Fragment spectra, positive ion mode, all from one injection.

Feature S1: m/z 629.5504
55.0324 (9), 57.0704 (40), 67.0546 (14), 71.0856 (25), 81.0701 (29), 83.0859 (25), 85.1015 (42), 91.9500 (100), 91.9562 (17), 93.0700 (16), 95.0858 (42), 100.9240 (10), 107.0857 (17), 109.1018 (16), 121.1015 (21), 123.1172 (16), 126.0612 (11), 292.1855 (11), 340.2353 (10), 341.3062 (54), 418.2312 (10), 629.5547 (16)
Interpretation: Low-mass fragments fit 95.0858 C7H11+, 85.1015 C6H13+, 81.0701 C6H9+, 71.0856 C5H11+, 57.0704 C4H9+. Formula: undetermined. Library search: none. Retention 774 s. CE 27.5.

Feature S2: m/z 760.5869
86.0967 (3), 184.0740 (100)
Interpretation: Likely formula C42H82NO8P ([M+H]+, ion C42H83NO8P+). Likely class: Glycerophospholipids. Retention 816 s. CE 27.5.

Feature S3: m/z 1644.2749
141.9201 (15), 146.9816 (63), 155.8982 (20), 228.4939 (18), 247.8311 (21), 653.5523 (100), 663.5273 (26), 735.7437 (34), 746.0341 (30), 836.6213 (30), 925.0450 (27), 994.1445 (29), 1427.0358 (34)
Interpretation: Best ion formula, uncertain: C96H177N2O14P2+. Another ion of the same compound would help confirm this. Some main peaks are unassigned, so the spectrum may be mixed. Retention 814 s. CE 27.5.

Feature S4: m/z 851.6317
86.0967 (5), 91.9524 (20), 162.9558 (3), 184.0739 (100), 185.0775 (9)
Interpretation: Best ion formula, uncertain: C46H89N2NaO8P+. Another ion of the same compound would help confirm this. Retention 763 s. CE 27.5.

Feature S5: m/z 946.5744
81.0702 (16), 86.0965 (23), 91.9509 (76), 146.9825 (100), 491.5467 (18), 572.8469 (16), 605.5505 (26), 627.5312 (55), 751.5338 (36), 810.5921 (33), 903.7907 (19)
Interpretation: Low-mass fragments fit 86.0965 C5H12N+, 81.0702 C6H9+. Possible markers: 86.0965 (leucine or isoleucine immonium). Formula: undetermined. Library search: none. Retention 814 s. CE 27.5.

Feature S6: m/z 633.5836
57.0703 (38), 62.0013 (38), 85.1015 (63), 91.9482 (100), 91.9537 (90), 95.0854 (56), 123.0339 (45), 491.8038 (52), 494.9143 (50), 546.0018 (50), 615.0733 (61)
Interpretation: Best ion formula, uncertain: C41H77O4+. A better scan would help confirm this. Some main peaks are unassigned, so the spectrum may be mixed. Retention 812 s. CE 27.5.

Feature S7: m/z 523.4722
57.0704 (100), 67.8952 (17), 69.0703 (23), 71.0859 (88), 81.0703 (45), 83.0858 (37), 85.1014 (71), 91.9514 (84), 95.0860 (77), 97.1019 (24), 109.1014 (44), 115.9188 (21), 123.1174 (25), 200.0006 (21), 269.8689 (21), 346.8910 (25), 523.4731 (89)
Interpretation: Best ion formula, uncertain: C33H63O4+. Retention 731 s. CE 27.5.

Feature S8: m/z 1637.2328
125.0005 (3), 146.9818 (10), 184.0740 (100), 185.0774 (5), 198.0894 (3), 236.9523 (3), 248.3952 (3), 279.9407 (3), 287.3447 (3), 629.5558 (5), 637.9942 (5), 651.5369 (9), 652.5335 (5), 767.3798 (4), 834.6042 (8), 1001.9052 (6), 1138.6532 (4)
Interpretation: [2M+NH4]+ of PC 38:4, C46H84NO8P. Another ion of the same compound would help confirm this. Retention 724 s. CE 27.5.

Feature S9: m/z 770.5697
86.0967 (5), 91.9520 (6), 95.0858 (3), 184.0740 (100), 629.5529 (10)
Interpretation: Best ion formula, uncertain: C43H81NO8P+. The spectrum may be mixed. Retention 742 s. CE 27.5.

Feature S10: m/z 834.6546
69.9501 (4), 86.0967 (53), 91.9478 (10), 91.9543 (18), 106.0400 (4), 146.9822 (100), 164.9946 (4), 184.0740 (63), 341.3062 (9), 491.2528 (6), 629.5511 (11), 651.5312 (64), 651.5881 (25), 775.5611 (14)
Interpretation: [M+Na]+ of SM 42:3;O2, C47H91N2O6P. What was isolated is the M+1 isotope of that ion. The spectrum may be mixed. Retention 808 s. CE 27.5.

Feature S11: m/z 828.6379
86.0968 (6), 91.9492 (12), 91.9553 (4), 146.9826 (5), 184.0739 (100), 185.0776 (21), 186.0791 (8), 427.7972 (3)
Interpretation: Best ion formula, uncertain: C47H89NO8P+. The spectrum may be mixed. Retention 740 s. CE 27.5.

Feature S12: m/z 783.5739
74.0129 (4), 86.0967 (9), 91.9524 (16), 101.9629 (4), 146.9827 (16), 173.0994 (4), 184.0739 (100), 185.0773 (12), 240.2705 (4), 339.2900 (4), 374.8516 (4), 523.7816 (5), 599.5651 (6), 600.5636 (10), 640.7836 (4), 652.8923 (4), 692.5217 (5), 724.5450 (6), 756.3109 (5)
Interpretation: Best ion formula, uncertain: C42H82NNaO8P+. What was isolated is the M+1 isotope of that ion. Retention 764 s. CE 27.5.

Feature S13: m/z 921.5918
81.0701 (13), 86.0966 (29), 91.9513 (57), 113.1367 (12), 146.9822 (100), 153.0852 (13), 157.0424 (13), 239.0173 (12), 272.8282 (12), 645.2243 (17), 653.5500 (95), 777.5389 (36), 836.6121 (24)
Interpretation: Low-mass fragments fit 86.0966 C5H12N+, 81.0701 C6H9+. Possible markers: 86.0966 (leucine or isoleucine immonium). Formula: undetermined. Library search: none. Retention 800 s. CE 27.5.

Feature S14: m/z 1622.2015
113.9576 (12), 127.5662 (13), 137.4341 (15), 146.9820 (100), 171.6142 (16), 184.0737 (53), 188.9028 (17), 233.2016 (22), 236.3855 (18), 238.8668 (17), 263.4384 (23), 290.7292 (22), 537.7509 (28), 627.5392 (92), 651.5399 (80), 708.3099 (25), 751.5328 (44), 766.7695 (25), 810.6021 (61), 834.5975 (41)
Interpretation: Best ion formula, uncertain: C90H172N2NaO16P2+. Another ion of the same compound would help confirm this. Some main peaks are unassigned, so the spectrum may be mixed. Retention 767 s. CE 27.5.

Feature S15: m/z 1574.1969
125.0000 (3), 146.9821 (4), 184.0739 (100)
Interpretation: Likely the lipid PC 35:0 (C43H86NO8P, [2M+Na]+). Another ion of the same compound would help confirm this. Retention 770 s. CE 27.5.

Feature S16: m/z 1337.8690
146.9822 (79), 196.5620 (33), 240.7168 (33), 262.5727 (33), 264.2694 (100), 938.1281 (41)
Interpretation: Best ion formula, uncertain: C68H125N2O23+. Some main peaks are unassigned, so the spectrum may be mixed. Retention 815 s. CE 27.5.

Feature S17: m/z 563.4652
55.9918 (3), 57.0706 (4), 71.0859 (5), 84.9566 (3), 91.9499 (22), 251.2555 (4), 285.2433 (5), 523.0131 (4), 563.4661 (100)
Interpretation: Low-mass fragments fit 71.0859 C5H11+, 57.0706 C4H9+. Formula: undetermined. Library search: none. Retention 730 s. CE 27.5.

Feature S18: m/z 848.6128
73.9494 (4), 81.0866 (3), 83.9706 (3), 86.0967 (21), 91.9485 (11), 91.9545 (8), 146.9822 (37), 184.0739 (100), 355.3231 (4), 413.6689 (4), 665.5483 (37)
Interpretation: Best ion formula, uncertain: C49H87NO8P+. Retention 799 s. CE 27.5.

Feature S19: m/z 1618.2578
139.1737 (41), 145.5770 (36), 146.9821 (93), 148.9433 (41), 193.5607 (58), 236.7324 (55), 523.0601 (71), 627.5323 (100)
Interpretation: The ion is C92H176N2NaO14P2+. Another ion of the same compound would help confirm this. Some main peaks are unassigned, so the spectrum may be mixed. Retention 814 s. CE 27.5.

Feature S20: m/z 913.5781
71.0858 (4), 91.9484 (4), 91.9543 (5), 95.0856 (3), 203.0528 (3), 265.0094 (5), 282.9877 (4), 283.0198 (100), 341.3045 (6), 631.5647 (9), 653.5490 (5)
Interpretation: A weak lead: PI 38:2, C47H87O13P, [M+Na]+. Another ion of the same compound would help confirm this. Retention 733 s. CE 27.5.

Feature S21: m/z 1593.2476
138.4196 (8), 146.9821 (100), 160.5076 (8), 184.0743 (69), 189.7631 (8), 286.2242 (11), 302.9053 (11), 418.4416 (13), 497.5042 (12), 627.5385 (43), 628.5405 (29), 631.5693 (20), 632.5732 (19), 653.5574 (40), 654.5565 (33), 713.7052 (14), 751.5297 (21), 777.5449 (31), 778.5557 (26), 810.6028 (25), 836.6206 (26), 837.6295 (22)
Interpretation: The ion is C88H176N3O16P2+. Another ion of the same compound would help confirm this. Some main peaks are unassigned, so the spectrum may be mixed. Retention 795 s. CE 27.5.

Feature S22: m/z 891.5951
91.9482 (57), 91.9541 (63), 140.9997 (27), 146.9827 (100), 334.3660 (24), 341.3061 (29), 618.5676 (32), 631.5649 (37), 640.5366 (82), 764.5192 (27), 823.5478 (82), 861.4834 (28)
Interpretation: Best ion formula, uncertain: C47H88O13P+. Retention 733 s. CE 27.5.

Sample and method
Organism or sample type: Mus musculus
Mass spectrometer: Thermo Q Exactive Orbitrap
Treatment: vehicle
Material: blood plasma
Medium: linoleic acid-enriched diet
Sample metadata: sample source: Plasma; diet: LA; chromatography: Reversed phase; Thermo Acclaim C30 (150 x 2.1mm,3um)
Dataset: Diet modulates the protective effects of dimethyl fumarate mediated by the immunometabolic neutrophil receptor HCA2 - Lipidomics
